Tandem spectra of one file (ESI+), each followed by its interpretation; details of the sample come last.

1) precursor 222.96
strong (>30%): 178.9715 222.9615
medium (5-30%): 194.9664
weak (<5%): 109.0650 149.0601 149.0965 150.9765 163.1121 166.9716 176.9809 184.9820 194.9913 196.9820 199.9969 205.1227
Reads as inorganic or metal-containing ion. Retention time: 424 s.

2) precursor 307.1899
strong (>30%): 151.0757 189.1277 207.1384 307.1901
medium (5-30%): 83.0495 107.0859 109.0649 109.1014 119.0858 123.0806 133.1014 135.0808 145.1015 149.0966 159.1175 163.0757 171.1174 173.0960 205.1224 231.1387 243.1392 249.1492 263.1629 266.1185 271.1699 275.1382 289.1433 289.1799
Fragments with one fitting formula: 171.1174 C13H15+, 159.1175 C12H15+, 149.0966 C10H13O+, 145.1015 C11H13+, 135.0808 C9H11O+, 133.1014 C10H13+, 123.0806 C8H11O+, 119.0858 C9H11+, 109.1014 C8H13+, 109.0649 C7H9O+, 107.0859 C8H11+, 83.0495 C5H7O+. Formula: undetermined. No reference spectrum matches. Retention time: 424 s.

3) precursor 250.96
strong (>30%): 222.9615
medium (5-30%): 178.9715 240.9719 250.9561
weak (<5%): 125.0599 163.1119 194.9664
Reads as inorganic or metal-containing ion. Retention time: 429 s.

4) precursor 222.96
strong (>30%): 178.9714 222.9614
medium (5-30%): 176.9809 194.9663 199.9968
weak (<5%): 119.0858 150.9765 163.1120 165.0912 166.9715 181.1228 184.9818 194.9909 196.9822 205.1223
Reads as inorganic or metal-containing ion. Retention time: 430 s.

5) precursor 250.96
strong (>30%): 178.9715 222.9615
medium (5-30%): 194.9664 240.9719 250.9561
Reads as inorganic or metal-containing ion. Retention time: 435 s.

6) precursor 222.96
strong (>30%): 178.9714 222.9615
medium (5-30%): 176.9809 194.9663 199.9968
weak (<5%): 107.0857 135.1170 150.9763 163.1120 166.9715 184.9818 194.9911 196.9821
Reads as inorganic or metal-containing ion. Retention time: 436 s.

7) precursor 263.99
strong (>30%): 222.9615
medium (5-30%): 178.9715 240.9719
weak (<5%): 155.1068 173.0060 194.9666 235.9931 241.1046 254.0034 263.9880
Reads as inorganic or metal-containing ion. This scan alone may not settle the call. Retention time: 437 s.

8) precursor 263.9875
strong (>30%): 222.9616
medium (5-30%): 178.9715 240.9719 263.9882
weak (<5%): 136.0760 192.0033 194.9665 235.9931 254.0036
Reads as inorganic or metal-containing ion. Retention time: 446 s.

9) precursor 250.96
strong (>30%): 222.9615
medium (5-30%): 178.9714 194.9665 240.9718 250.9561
Reads as inorganic or metal-containing ion. Retention time: 447 s.

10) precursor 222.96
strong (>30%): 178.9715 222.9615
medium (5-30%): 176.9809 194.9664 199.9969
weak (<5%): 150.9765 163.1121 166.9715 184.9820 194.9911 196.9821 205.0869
Reads as inorganic or metal-containing ion. Retention time: 448 s.

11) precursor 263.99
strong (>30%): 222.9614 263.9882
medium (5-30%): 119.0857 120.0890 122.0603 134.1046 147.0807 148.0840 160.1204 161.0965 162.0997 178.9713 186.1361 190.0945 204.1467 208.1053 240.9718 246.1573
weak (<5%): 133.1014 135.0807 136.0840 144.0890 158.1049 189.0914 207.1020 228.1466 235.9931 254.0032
Reads as inorganic or metal-containing ion. This scan alone may not settle the call. Retention time: 453 s.

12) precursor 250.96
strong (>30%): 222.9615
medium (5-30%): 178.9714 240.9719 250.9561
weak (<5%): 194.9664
Reads as inorganic or metal-containing ion. Retention time: 453 s.

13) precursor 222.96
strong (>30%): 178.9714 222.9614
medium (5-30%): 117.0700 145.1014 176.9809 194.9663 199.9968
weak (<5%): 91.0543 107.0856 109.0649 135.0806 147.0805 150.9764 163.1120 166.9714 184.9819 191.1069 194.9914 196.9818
Reads as inorganic or metal-containing ion. This scan alone may not settle the call. Retention time: 454 s.

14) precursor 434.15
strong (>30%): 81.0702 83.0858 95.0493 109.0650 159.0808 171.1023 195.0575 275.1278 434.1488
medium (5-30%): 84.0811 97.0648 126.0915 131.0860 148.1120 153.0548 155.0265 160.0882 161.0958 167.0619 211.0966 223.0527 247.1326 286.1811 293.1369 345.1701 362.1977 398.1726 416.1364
Fragments with one fitting formula: 171.1023 C9H15O3+, 153.0548 C8H9O3+, 148.1120 C10H14N+, 131.0860 C10H11+, 126.0915 C7H12NO+, 109.0650 C7H9O+, 97.0648 C6H9O+, 95.0493 C6H7O+, 84.0811 C5H10N+, 83.0858 C6H11+, 81.0702 C6H9+. Formula: undetermined. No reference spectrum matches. Retention time: 456 s.

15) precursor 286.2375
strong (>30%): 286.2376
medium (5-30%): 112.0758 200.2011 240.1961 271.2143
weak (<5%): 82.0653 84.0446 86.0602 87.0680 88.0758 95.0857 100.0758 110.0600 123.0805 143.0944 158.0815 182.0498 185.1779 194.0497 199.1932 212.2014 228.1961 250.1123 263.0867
Fragments with one fitting formula: 158.0815 C7H12NO3+, 112.0758 C6H10NO+, 88.0758 C4H10NO+, 86.0602 C4H8NO+, 82.0653 C5H8N+. Formula: undetermined. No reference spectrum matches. Retention time: 456 s.

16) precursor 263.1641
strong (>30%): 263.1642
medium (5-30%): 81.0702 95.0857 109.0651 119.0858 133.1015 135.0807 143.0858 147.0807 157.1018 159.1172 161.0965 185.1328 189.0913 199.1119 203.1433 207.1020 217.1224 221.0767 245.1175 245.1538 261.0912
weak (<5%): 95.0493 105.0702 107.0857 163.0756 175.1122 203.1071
Fragments with one fitting formula: 159.1172 C12H15+, 157.1018 C12H13+, 143.0858 C11H11+, 135.0807 C9H11O+, 133.1015 C10H13+, 119.0858 C9H11+, 109.0651 C7H9O+, 107.0857 C8H11+, 105.0702 C8H9+, 95.0857 C7H11+, 95.0493 C6H7O+, 81.0702 C6H9+. Formula: undetermined. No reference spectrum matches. Retention time: 457 s.

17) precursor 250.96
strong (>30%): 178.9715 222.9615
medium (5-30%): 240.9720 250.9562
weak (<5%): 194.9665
Reads as inorganic or metal-containing ion. Retention time: 459 s.

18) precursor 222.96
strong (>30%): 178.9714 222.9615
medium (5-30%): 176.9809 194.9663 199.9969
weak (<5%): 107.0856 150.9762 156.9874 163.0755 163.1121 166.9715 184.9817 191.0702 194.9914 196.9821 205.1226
Reads as inorganic or metal-containing ion. Retention time: 460 s.

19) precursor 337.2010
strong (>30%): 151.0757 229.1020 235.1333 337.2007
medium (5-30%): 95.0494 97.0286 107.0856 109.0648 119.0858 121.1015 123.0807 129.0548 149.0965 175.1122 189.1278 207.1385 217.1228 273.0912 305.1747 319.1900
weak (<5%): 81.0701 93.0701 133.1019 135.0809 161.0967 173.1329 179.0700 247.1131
Fragments with one fitting formula: 149.0965 C10H13O+, 133.1019 C10H13+, 129.0548 C6H9O3+, 123.0807 C8H11O+, 121.1015 C9H13+, 119.0858 C9H11+, 107.0856 C8H11+, 97.0286 C5H5O2+, 95.0494 C6H7O+. Formula: undetermined. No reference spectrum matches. Retention time: 461 s.

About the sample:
Study organism: Pseudonitzschia
Acquired on: Q-Exactive
Study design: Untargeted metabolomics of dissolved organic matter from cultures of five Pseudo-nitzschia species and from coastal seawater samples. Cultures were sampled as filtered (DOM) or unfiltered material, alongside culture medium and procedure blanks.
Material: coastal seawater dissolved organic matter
Extract: unfiltered
Setting: coastal seawater site
Study: Pseudonitzschia Metabolomes
Repository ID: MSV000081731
